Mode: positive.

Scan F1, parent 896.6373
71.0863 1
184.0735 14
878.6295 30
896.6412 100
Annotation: Ion C50H91NO10P+, likely [M+H]+ of C50H90NO10P; structure open. Class: Glycerophospholipids. A better scan would help confirm this. (p = 0.71). Retention 924 s.
Annotated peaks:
- 878.6295 C50H89NO9P+ loss of H2O
- 896.6412 C50H91NO10P+ (precursor)

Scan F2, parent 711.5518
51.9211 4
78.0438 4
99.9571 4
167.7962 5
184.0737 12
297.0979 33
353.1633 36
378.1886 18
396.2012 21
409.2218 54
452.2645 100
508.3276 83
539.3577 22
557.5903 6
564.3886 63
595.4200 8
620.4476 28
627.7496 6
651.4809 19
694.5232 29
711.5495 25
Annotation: Best ion formula, uncertain: C38H76N2NaO8+. This ion alone may not settle the call. Some main peaks are unassigned, so the spectrum may be mixed. Retention 939 s.

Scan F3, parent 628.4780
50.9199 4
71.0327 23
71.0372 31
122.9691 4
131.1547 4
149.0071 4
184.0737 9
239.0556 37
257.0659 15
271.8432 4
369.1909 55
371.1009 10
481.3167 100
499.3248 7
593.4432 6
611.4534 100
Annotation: Best ion formula, uncertain: C35H66NO8+. A better scan would help confirm this. (p = 0.51). Retention 933 s.
Annotated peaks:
- 239.0556 C11H11O6+
- 257.0659 C11H13O7+
- 593.4432 C35H61O7+ loss of H2O + NH3
- 611.4534 C35H63O8+ loss of NH3

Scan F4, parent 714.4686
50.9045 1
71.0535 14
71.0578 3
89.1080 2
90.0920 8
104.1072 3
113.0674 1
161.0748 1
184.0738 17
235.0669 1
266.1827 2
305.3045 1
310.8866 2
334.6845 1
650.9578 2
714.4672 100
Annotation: Fragments with one fitting formula: 104.1072 C5H14NO+, 90.0920 C4H12NO+, 89.1080 C4H13N2+. Formula: undetermined. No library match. Retention 948 s.

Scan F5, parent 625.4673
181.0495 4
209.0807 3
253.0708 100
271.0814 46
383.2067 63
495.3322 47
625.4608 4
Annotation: Best ion formula, uncertain: C36H65O8+. This ion alone may not settle the call. (p = 0.53). Retention 945 s.
Annotated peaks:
- 253.0708 C12H13O6+
- 271.0814 C12H15O7+
- 383.2067 C20H31O7+
- 495.3322 C28H47O7+
- 625.4608 C36H65O8+ (precursor)

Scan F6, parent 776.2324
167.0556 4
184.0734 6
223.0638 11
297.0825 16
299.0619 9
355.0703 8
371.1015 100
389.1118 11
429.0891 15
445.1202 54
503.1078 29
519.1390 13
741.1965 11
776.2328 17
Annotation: Reads as siloxane background ion. A better scan would help confirm this. (p = 0.93). Retention 933 s.

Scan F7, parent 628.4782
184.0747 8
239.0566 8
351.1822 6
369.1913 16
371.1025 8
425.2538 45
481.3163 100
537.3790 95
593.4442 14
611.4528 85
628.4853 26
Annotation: Best ion formula, uncertain: C35H66NO8+. A better scan would help confirm this. Some main peaks are unassigned, so the spectrum may be mixed. Retention 954 s.

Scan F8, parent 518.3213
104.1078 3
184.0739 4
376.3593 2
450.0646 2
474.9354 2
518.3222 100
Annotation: Best ion formula, uncertain: C24H50NNaO7P+. This ion alone may not settle the call. (p = 0.79). Retention 923 s.
Annotated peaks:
- 104.1078 C5H14NO+
- 518.3222 C24H50NNaO7P+ (precursor)

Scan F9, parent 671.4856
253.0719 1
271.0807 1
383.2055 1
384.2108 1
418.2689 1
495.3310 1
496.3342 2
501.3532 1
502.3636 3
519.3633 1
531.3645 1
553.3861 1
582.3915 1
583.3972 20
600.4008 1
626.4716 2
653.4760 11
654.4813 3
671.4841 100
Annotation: Best ion formula, uncertain: C39H68NaO7+. Retention 950 s.
Annotated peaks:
- 253.0719 C12H13O6+
- 271.0807 C12H15O7+
- 531.3645 C30H52NaO6+
- 583.3972 C34H56NaO6+ loss of C5H12O
- 653.4760 C39H66NaO6+ loss of H2O
- 671.4841 C39H68NaO7+ (precursor)

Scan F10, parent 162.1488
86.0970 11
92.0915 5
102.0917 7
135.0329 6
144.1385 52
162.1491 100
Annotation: Best ion formula, uncertain: C8H20NO2+. A better scan would help confirm this. (p = 0.89). Retention 954 s.
Annotated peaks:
- 86.0970 C5H12N+ loss of C3H8O2
- 102.0917 C5H12NO+ loss of C3H8O
- 144.1385 C8H18NO+ loss of H2O
- 162.1491 C8H20NO2+ (precursor)

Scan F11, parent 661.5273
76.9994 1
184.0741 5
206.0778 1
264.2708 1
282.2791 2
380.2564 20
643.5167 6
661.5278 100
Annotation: Ion C36H74N2O6P+, likely [M+H]+ of C36H73N2O6P; structure open. A better scan would help confirm this. (p = 0.71). Retention 929 s.
Annotated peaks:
- 282.2791 C18H36NO+
- 380.2564 C18H39NO5P+
- 643.5167 C36H72N2O5P+ loss of H2O
- 661.5278 C36H74N2O6P+ (precursor)

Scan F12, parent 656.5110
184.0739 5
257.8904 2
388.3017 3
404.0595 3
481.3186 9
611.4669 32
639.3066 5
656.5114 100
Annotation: Best ion formula, uncertain: C37H70NO8+. A better scan would help confirm this. Retention 921 s.

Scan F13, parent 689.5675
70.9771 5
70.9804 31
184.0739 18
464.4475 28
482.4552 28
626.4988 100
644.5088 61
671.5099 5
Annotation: A weak lead: HexCer 32:1;O2, C38H73NO8, [M+NH4]+. A better scan would help confirm this. (p = 0.63). Retention 943 s.
Annotated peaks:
- 464.4475 C30H58NO2+
- 482.4552 C30H60NO3+
- 626.4988 C36H68NO7+ loss of C2H9NO
- 644.5088 C36H70NO8+ loss of C2H7N

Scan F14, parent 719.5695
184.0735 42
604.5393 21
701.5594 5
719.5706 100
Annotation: Ion C39H80N2O7P+, likely [M+H]+ of C39H79N2O7P; structure open. (p = 0.93). Retention 949 s.
Annotated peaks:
- 701.5594 C39H78N2O6P+ loss of H2O
- 719.5706 C39H80N2O7P+ (precursor)

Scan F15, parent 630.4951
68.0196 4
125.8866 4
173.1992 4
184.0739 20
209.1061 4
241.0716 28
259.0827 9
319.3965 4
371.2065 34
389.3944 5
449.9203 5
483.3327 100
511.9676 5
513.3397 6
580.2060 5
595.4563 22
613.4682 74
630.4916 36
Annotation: Losses from the precursor: NH3 to 613.4682, H2O + NH3 to 595.4563. Formula: undetermined. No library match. Retention 938 s.

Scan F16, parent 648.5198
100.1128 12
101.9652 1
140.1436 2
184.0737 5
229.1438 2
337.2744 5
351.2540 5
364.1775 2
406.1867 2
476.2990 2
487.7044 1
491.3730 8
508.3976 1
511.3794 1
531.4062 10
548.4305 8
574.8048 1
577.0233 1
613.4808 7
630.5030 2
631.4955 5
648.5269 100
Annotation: Losses from the precursor: H2O + NH3 to 613.4808. Ranked ion formulas (unconfirmed): C39H70NO6+ (71% of fragment height). If C39H70NO6+: main product ions: 631.4955 C39H67O6+, 613.4808 C39H65O5+, 548.4305 C33H58NO5+, 531.4062 C33H55O5+, 491.3730 C30H51O5+, 351.2540 C21H35O4+, 337.2744 C21H37O3+, 229.1438 C12H21O4+. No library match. Retention 950 s.

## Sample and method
Instrument: Q Exactive
Study design: LC-MS/MS data from mouse whole brain lipid extracts and lipid standard mixes were acquired to support FDR-controlled metabolite annotation for imaging mass spectrometry. The runs differ mainly in collision energy and sample type (brain extract vs standard mix).
Run type: standard
Material: lipid standard mix
Project: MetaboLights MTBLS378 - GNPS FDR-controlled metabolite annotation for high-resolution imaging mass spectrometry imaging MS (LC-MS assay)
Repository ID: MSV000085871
